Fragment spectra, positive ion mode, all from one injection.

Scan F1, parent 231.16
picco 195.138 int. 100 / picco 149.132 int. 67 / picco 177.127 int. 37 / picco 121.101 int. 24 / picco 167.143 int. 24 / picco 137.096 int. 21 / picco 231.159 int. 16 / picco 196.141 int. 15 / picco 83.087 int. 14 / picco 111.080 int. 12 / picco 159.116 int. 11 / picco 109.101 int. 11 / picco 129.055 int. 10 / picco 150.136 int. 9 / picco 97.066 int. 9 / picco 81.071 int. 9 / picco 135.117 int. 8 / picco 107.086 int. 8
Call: Small ions: 111.080 C7H11O+, 109.101 C8H13+. Elutes at 13.4 min.

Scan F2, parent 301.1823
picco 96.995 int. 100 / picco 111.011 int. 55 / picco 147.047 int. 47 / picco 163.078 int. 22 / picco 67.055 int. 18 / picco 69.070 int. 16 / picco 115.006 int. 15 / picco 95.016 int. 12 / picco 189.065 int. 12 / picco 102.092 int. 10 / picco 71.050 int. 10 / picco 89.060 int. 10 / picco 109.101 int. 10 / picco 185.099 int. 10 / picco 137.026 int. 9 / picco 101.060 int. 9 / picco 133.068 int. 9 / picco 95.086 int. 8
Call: Small ions: 109.101 C8H13+, 101.060 C5H9O2+, 95.086 C7H11+, 89.060 C4H9O2+, 71.050 C4H7O+, 69.070 C5H9+, 67.055 C5H7+. Elutes at 13.4 min.

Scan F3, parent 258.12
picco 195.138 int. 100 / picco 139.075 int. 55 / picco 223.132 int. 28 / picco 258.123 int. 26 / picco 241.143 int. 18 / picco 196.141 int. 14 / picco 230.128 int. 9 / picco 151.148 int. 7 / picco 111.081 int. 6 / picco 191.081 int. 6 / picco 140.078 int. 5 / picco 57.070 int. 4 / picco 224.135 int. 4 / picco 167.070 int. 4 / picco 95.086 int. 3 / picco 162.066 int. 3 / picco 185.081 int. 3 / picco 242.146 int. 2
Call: Small ions: 111.081 C7H11O+. Elutes at 13.4 min.

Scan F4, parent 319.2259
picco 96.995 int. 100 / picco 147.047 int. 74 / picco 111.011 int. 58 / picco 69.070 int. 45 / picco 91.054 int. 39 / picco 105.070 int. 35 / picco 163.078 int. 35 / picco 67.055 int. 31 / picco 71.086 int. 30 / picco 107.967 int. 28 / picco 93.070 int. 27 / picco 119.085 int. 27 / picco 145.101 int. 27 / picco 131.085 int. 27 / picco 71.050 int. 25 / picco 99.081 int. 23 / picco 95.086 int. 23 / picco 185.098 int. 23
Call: Small ions: 131.085 C10H11+, 119.085 C9H11+, 105.070 C8H9+, 99.081 C6H11O+, 95.086 C7H11+, 93.070 C7H9+, 91.054 C7H7+, 71.086 C5H11+, 71.050 C4H7O+, 69.070 C5H9+, 67.055 C5H7+. Often a marker: 91.054 (benzyl or tropylium); isomers are possible. Elutes at 13.4 min.

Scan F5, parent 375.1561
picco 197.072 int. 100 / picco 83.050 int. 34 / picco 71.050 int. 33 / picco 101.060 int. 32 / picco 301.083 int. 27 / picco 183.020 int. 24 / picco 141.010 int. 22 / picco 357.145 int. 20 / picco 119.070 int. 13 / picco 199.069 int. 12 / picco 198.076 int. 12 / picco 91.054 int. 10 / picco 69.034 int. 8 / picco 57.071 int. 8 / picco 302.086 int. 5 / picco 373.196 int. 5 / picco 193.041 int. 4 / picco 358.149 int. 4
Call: Small ions: 119.070 C5H11O3+, 101.060 C5H9O2+, 91.054 C7H7+, 83.050 C5H7O+, 71.050 C4H7O+, 69.034 C4H5O+, 57.071 C4H9+. Elutes at 13.4 min.

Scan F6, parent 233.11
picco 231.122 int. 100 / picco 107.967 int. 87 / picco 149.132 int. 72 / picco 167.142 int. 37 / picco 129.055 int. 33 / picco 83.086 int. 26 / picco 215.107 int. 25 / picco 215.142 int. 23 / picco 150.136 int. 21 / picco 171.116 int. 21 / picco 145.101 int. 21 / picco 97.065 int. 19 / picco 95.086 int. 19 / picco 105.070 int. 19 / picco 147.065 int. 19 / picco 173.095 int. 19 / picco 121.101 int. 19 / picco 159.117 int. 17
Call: Small ions: 159.117 C12H15+, 145.101 C11H13+, 121.101 C9H13+, 105.070 C8H9+, 95.086 C7H11+. Elutes at 13.4 min.

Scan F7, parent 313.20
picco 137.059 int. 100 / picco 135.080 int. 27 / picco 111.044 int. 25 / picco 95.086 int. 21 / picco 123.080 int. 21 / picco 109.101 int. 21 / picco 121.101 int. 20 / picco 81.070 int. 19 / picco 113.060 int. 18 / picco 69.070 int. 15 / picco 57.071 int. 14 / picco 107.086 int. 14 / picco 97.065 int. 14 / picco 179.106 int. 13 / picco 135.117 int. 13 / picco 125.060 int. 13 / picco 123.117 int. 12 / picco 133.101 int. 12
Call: Small ions: 135.117 C10H15+, 133.101 C10H13+, 123.117 C9H15+, 121.101 C9H13+, 113.060 C6H9O2+, 111.044 C6H7O2+, 109.101 C8H13+, 107.086 C8H11+, 97.065 C6H9O+, 95.086 C7H11+, 81.070 C6H9+, 69.070 C5H9+, 57.071 C4H9+. Elutes at 13.4 min.

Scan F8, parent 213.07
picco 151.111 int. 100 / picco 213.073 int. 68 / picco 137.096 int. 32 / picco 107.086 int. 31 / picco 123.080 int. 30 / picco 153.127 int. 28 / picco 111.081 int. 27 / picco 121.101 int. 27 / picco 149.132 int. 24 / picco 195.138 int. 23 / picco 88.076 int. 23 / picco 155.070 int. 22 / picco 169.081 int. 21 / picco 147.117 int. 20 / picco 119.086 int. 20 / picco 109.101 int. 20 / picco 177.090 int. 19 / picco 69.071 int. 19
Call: Small ions: 121.101 C9H13+, 119.086 C9H11+, 111.081 C7H11O+, 109.101 C8H13+, 107.086 C8H11+, 88.076 C4H10NO+, 69.071 C5H9+. Elutes at 13.5 min.

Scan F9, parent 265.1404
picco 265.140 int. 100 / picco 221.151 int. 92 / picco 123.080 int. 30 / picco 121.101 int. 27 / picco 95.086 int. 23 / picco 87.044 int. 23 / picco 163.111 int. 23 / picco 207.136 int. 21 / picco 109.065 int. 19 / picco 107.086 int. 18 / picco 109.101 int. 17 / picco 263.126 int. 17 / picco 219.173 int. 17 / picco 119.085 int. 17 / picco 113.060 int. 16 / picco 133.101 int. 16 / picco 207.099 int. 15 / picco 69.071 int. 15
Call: Small ions: 121.101 C9H13+, 113.060 C6H9O2+, 109.101 C8H13+, 109.065 C7H9O+, 107.086 C8H11+, 95.086 C7H11+, 87.044 C4H7O2+, 69.071 C5H9+. Elutes at 13.5 min.

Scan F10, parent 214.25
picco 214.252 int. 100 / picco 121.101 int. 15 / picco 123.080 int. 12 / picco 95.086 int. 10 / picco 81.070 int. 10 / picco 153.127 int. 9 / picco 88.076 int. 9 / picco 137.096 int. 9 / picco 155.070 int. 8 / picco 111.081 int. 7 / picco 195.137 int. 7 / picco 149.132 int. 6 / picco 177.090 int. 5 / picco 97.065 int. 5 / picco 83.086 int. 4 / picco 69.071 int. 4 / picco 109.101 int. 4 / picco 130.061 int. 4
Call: Unknown. Elutes at 13.5 min.

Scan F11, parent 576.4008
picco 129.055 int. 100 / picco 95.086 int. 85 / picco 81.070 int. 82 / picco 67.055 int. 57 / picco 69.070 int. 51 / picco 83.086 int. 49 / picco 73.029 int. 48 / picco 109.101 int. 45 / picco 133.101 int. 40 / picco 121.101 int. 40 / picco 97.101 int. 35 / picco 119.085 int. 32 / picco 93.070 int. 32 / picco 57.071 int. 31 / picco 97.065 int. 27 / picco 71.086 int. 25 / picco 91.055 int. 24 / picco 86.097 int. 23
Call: Small ions: 133.101 C10H13+, 121.101 C9H13+, 119.085 C9H11+, 109.101 C8H13+, 97.101 C7H13+, 97.065 C6H9O+, 95.086 C7H11+, 93.070 C7H9+, 91.055 C7H7+, 86.097 C5H12N+, 83.086 C6H11+, 81.070 C6H9+, 73.029 C3H5O2+, 71.086 C5H11+, 69.070 C5H9+, 67.055 C5H7+, 57.071 C4H9+. Often a marker: 91.055 (benzyl or tropylium), 86.097 (leucine or isoleucine immonium); isomers are possible. Elutes at 13.5 min.

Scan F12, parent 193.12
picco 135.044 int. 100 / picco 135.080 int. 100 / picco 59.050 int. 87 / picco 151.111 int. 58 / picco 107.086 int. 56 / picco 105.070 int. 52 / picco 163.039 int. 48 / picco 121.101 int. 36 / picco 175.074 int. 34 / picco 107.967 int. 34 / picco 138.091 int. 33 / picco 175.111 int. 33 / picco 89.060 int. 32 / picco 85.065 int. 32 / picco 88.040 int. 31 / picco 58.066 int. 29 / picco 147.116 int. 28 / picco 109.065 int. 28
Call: Small ions: 121.101 C9H13+, 89.060 C4H9O2+, 88.040 C3H6NO2+, 85.065 C5H9O+, 59.050 C3H7O+, 58.066 C3H8N+. Often a marker: 89.060 (polyethylene glycol unit); isomers are possible. Elutes at 13.5 min.

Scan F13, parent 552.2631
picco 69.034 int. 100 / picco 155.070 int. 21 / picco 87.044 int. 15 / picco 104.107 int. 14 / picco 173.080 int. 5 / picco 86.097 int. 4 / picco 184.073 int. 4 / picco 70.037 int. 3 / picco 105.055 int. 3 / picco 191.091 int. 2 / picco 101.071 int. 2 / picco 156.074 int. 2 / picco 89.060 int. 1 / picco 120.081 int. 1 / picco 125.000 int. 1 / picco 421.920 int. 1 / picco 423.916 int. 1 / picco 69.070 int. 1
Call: Small ions: 104.107 C5H14NO+, 87.044 C4H7O2+, 69.034 C4H5O+. Elutes at 13.5 min.

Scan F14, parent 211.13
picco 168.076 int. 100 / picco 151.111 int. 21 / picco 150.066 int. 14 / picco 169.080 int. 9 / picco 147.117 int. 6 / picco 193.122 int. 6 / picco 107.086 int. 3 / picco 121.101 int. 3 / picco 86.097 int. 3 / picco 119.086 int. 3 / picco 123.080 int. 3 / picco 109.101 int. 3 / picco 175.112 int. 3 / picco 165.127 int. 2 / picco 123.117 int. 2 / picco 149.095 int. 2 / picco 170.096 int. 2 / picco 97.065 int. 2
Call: Small ions: 150.066 C7H8N3O+. Elutes at 13.6 min.

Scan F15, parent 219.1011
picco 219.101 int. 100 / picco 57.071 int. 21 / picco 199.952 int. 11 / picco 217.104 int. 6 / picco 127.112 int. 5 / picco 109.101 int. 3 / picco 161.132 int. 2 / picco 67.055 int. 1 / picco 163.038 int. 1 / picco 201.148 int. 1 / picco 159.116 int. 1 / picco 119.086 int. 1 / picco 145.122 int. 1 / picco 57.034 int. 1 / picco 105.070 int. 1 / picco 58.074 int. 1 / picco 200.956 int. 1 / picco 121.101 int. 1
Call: Small ions: 119.086 C9H11+, 109.101 C8H13+, 67.055 C5H7+, 57.071 C4H9+, 57.034 C3H5O+. Elutes at 13.6 min.

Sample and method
Organism or sample type: Nostoc punctiforme
MS platform: Q Exactive
Preparation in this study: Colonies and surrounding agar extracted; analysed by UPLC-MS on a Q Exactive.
Strain: ATCC 29133 (PCC 73102)
Extract: colony and surrounding agar
Genotype: wild type
Medium: BG110 agar (no nitrogen)
Data set: Nostoc punctiforme ATCC 29133
MassIVE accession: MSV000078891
